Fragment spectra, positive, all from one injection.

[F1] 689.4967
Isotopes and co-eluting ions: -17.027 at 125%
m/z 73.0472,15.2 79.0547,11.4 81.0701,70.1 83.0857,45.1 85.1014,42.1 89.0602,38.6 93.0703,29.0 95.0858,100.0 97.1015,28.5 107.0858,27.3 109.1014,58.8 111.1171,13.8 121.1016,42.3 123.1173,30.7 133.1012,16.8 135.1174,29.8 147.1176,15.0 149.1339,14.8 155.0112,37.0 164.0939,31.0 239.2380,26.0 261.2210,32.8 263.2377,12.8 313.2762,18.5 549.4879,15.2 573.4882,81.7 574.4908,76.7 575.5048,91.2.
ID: Tentative composition C37H71NO8P+. Likely class: Glycerophospholipids. The selected precursor is its M+1 isotope peak. Retention 409 s. Energy setting: 30.

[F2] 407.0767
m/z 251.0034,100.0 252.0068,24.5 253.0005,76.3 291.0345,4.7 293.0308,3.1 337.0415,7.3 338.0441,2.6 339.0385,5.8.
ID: The ion is C19H18Cl2N3O3+. The selected precursor is its M+1 isotope peak. Retention 378 s. Energy setting: 30.

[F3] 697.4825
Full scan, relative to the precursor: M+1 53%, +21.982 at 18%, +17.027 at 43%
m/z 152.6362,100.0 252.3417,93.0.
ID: Tentative composition C39H70O8P+. This scan alone may not settle the call. Some main peaks are unassigned, so the spectrum may be mixed. Retention 296 s. Energy setting: 30.

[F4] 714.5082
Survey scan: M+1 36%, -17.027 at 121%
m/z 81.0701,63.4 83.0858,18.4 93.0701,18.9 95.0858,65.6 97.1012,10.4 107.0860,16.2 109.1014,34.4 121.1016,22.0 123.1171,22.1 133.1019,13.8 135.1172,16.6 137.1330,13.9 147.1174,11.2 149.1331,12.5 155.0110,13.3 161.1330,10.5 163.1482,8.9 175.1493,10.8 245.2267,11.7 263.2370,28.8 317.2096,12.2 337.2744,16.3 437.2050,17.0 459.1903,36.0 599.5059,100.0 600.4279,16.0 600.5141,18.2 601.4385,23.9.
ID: Tentative composition C39H73NO8P+. Likely class: Glycerophospholipids. Retention 411 s. Energy setting: 30.

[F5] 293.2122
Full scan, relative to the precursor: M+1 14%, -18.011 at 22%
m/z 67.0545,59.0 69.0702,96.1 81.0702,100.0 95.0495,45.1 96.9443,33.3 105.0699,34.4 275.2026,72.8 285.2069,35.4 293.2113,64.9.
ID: Tentative composition C18H29O3+. Retention 333 s. Energy setting: 30.
Possible structures for C18H28O3 [M+H]+ (probability): FA 18:4+1O, CCC=CCC1C(=O)C=CC1CCCCCCCC(=O)O (0.33); none of these (0.67)

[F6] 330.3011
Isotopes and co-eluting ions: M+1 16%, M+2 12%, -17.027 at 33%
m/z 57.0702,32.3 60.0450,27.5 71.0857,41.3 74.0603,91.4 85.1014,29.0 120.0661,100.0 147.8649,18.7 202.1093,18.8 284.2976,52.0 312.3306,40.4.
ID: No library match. No formula scored well. Low-mass fragments fit 120.0661 C4H10NO3+, 85.1014 C6H13+, 74.0603 C3H8NO+, 71.0857 C5H11+, 60.0450 C2H6NO+, 57.0702 C4H9+. Retention 367 s. Energy setting: 30.

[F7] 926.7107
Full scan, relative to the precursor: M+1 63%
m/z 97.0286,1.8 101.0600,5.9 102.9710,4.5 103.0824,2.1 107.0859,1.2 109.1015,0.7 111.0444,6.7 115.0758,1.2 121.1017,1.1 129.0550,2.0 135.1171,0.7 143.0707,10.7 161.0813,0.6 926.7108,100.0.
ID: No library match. No formula scored well. Low-mass fragments fit 143.0707 C7H11O3+, 129.0550 C6H9O3+, 121.1017 C9H13+, 115.0758 C6H11O2+, 111.0444 C6H7O2+, 107.0859 C8H11+, 101.0600 C5H9O2+, 97.0286 C5H5O2+. Retention 405 s. Energy setting: 30.

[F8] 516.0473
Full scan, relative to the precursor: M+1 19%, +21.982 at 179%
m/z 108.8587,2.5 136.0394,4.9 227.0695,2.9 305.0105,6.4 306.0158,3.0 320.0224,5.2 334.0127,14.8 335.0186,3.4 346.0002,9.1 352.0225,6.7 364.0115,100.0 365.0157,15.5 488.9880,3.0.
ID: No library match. No formula scored well. Retention 362 s. Energy setting: 30.

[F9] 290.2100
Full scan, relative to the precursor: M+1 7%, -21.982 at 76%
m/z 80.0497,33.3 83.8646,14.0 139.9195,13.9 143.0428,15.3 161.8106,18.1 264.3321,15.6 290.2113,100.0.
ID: The ion is C16H29NNaO2+. This ion alone may not settle the call. Retention 357 s. Energy setting: 30.

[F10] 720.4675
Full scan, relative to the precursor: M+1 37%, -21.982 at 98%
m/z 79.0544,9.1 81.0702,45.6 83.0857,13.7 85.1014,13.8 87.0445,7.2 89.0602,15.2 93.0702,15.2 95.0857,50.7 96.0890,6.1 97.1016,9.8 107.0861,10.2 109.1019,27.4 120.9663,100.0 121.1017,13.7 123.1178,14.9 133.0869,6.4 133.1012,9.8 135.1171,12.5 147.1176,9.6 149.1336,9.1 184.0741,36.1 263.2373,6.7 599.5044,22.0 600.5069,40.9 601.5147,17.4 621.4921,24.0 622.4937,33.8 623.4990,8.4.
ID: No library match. No formula scored well. Low-mass fragments fit 121.1017 C9H13+, 109.1019 C8H13+, 95.0857 C7H11+, 93.0702 C7H9+, 89.0602 C4H9O2+, 85.1014 C6H13+, 83.0857 C6H11+, 81.0702 C6H9+. Retention 418 s. Energy setting: 30.

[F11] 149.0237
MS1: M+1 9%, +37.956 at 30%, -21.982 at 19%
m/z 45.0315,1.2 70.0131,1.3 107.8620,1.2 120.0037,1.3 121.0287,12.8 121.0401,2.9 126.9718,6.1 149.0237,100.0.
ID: Tentative composition C8H5O3+. Possibly formed in the source. Retention 344 s. Energy setting: 30.

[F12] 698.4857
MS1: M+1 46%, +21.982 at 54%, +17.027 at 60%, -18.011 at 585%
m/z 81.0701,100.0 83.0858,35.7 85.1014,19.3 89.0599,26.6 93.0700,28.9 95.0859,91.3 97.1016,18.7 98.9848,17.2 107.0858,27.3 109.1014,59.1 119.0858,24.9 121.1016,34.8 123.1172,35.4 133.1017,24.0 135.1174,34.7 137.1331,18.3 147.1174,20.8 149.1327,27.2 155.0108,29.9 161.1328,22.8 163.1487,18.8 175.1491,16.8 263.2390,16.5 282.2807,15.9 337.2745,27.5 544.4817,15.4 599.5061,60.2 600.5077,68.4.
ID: A weak lead: PA 36:4, C39H69O8P, [M+H]+. The selected precursor is its M+1 isotope peak. Retention 407 s. Energy setting: 30.

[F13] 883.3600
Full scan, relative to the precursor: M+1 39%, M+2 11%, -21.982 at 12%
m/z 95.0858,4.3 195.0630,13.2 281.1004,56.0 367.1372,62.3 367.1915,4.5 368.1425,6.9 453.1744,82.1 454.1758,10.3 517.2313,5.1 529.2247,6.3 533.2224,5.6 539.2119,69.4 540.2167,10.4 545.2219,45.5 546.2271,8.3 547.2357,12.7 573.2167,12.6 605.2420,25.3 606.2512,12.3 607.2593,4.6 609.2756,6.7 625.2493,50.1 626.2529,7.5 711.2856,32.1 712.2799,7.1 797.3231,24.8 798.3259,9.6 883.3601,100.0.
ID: Tentative composition C40H60NaO20+. Likely class: Carboxylic acids and derivatives. Retention 395 s. Energy setting: 30.

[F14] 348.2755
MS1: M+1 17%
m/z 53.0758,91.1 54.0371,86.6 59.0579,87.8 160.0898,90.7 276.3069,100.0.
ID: Tentative composition C18H38NO5+. Some main peaks are unassigned, so the spectrum may be mixed. Retention 298 s. Energy setting: 30.

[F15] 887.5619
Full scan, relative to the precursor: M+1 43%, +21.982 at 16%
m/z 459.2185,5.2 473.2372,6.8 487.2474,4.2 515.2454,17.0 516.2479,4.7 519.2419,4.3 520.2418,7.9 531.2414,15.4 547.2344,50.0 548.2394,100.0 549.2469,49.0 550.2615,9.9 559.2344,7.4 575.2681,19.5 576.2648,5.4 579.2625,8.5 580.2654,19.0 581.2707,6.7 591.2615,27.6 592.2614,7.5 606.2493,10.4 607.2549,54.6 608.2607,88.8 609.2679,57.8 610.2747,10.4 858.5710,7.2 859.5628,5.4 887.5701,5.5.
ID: Tentative composition C55H73N4O6+. The selected precursor is its M+2 isotope peak. Retention 386 s. Energy setting: 30.

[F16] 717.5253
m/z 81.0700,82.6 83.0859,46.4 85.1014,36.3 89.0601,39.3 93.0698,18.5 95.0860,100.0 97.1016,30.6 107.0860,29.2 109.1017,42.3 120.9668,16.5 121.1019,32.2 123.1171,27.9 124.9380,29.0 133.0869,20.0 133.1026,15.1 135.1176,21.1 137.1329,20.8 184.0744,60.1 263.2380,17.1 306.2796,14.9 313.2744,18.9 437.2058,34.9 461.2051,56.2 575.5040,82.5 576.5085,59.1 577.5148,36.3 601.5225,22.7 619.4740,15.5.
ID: Tentative composition C39H75NO8P+. The selected precursor is its M+1 isotope peak. Retention 374 s. Energy setting: 30.

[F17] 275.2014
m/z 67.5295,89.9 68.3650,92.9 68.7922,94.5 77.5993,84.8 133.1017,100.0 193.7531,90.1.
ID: The ion is C18H27O2+. This ion alone may not settle the call. Retention 317 s. Energy setting: 30.

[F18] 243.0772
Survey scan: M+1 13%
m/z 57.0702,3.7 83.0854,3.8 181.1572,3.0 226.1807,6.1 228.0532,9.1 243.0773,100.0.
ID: Tentative composition C13H11N2O3+. Retention 300 s. Energy setting: 30.

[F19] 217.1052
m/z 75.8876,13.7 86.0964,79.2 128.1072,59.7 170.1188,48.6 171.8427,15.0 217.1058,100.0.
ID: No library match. No formula scored well. Low-mass fragments fit 86.0964 C5H12N+. The spectrum may be mixed. Retention 305 s. Energy setting: 30.

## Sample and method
MS platform: Thermo Orbitrap Exploris 120
Run details: strain: isolate BR2; material: sterilized milk culture; method: positive ion mode; treatment: thermophilic isolate inoculated, 55 C for 48 hours; group: thermophile; chromatography: Reversed phase; ACQUITY UPLC HSS T3 (150 x 2.1mm,1.8um)
Data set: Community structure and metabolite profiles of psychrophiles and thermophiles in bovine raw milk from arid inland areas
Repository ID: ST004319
